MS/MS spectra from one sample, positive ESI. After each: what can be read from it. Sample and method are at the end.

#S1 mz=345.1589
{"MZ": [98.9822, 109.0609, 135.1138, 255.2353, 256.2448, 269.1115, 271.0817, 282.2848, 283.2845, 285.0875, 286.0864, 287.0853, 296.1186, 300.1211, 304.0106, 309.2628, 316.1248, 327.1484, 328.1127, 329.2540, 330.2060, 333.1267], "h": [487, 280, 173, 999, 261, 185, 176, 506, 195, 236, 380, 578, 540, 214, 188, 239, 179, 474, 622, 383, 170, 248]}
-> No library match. Formula: undetermined. Mass differences fit H2O to 327.1484. RT 1132 s.

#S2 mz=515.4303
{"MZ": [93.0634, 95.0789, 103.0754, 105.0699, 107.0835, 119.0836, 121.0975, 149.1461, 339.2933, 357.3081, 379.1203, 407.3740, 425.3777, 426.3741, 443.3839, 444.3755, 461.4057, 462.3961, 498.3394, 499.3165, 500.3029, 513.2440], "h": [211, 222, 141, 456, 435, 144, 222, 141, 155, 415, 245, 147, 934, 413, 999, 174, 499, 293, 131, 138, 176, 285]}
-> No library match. Formula: undetermined. Low-mass fragments fit 105.0699 C8H9+, 103.0754 C5H11O2+. RT 1133 s.

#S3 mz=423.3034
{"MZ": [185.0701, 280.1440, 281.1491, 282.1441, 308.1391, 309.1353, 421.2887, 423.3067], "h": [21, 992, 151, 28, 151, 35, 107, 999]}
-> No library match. Tentative formulas, best first: C27H39N2O2+ (score 0.24, explains 38%). RT 1135 s.

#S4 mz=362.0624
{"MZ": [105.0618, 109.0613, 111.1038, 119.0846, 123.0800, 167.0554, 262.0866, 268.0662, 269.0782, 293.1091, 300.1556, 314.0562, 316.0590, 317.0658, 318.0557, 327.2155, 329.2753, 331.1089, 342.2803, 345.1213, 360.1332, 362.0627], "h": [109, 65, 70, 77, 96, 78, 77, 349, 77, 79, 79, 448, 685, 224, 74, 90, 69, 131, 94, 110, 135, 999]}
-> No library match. Formula: undetermined. Mass differences fit CH4S to 314.0562. Low-mass fragments fit 119.0846 C9H11+. RT 1135 s.

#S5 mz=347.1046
{"MZ": [258.0738, 259.0855, 260.0931, 269.0653, 286.0830, 287.0804, 288.0894, 288.2012, 302.1024, 305.0910, 306.0978, 307.0909, 315.0703, 316.0848, 328.1047, 330.1009, 331.1471, 331.2826, 333.0862, 334.0874, 335.0956, 347.1022], "h": [235, 316, 72, 52, 29, 610, 102, 22, 24, 882, 235, 24, 193, 38, 58, 22, 26, 26, 999, 266, 51, 431], "annotation": ["C14H12NO4+ loss of C6H3N", "C17H11N2O+ loss of C3H4O3", "", "", "", "C18H11N2O2+ loss of C2H4O2", "C18H12N2O2+•", "", "", "C18H13N2O3+ loss of C2H2O", "C18H14N2O3+•", "", "", "", "", "", "", "", "C19H13N2O4+ loss of CH2", "", "", "C20H15N2O4+ precursor"]}
-> Tentative composition C20H15N2O4+. This scan alone may not settle the call. (p = 0.69). RT 1136 s.
Structure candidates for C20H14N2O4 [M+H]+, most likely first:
0.29 COC(=O)c1cc2c([nH]c3ccccc32)c(-c2ccc3c(c2)OCO3)n1
0.03 COC(=O)c1cc(-c2nc(C=O)cc3c2[nH]c2ccccc23)ccc1O
0.68 not listed

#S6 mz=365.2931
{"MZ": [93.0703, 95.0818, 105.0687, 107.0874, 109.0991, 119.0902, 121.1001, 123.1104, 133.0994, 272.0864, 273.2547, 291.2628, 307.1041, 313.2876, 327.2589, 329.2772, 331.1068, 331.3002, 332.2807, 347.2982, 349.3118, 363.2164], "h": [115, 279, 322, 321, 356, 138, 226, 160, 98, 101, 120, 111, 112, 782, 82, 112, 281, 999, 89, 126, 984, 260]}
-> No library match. Formula: undetermined. Low-mass fragments fit 121.1001 C9H13+, 93.0703 C7H9+. RT 1139 s.

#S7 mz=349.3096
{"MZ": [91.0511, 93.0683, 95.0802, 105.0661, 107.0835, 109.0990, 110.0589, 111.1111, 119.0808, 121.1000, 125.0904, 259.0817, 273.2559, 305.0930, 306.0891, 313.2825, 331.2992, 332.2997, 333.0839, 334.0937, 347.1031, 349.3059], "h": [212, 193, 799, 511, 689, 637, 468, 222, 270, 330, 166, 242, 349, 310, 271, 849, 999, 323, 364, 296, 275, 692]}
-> Composition C23H41O2+; not identified further. Much of the strong signal is not assigned to this ion. RT 1140 s.

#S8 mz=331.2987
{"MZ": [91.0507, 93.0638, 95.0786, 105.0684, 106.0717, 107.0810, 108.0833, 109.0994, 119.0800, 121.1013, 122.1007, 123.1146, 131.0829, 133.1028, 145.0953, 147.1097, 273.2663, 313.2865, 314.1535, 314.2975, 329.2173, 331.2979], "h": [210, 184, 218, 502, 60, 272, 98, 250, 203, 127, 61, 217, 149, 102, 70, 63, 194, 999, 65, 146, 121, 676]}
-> Composition C23H39O+; not identified further. RT 1141 s.

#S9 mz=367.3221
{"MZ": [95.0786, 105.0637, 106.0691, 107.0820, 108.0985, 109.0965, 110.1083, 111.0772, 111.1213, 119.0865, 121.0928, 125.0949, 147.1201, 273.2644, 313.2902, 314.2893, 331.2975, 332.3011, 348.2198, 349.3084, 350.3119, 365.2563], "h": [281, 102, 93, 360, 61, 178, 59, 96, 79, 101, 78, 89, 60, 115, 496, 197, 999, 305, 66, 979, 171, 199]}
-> Tentative composition C23H43O3+. RT 1142 s.

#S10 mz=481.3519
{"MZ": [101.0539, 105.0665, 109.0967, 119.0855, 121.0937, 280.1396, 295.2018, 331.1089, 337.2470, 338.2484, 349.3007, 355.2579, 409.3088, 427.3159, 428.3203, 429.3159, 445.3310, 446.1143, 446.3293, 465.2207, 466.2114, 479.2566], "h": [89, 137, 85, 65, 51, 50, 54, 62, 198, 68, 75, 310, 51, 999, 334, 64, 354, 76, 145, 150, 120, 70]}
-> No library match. Formula: undetermined. Mass differences fit 2 H2O to 445.3310. Low-mass fragments fit 119.0855 C9H11+. RT 1144 s.

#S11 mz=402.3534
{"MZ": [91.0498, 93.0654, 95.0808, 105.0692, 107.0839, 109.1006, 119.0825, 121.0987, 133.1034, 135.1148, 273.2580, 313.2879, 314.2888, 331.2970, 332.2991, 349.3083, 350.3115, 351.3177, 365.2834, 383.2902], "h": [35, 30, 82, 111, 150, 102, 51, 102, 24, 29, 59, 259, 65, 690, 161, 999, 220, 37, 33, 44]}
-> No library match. Formula: undetermined. Low-mass fragments fit 109.1006 C8H13+, 105.0692 C8H9+. RT 1144 s.

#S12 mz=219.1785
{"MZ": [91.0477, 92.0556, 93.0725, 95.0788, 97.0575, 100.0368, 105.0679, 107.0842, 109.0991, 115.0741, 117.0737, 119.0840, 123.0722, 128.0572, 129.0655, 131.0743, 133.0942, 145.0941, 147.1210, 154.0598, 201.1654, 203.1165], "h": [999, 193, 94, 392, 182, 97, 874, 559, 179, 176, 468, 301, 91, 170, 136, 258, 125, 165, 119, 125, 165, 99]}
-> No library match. Formula: undetermined. RT 1145 s.

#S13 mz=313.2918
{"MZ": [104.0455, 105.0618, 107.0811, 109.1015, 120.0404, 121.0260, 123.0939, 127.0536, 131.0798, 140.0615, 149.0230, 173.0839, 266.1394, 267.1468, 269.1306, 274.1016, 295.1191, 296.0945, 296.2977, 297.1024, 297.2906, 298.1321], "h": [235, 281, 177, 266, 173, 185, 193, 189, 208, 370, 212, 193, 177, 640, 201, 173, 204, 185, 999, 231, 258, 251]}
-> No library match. Formula: undetermined. Low-mass fragments fit 109.1015 C8H13+. RT 1145 s.

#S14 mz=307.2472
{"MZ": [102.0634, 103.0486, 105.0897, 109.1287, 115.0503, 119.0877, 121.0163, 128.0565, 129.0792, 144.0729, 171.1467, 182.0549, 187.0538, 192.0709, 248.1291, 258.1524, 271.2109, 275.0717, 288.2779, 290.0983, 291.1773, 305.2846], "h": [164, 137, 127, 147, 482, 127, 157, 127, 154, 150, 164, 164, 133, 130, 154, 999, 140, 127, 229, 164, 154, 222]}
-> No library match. Formula: undetermined. Low-mass fragments fit 105.0897 C5H13O2+, 103.0486 C3H7N2O2+. RT 1148 s.

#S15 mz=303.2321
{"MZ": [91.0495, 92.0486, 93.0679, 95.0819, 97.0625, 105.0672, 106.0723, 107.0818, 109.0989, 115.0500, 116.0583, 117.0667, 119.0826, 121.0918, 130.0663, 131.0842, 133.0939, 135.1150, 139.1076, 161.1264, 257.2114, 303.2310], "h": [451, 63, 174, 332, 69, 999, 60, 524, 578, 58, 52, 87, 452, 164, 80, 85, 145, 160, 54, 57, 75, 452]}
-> Composition C20H31O2+; not identified further. Much of the strong signal is not assigned to this ion. RT 1150 s.

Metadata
Sample origin: Streptomyces
Instrument: micrOTOF-Q II
Preparation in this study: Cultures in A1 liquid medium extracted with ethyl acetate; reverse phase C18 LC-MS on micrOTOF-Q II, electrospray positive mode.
Sample: method: C18 reverse phase, ESI positive, micrOTOF-Q II; extract: ethyl acetate; material: bacterial culture extract; medium: A1 liquid medium; insecticidal activity class: C; setting: deep sea
Data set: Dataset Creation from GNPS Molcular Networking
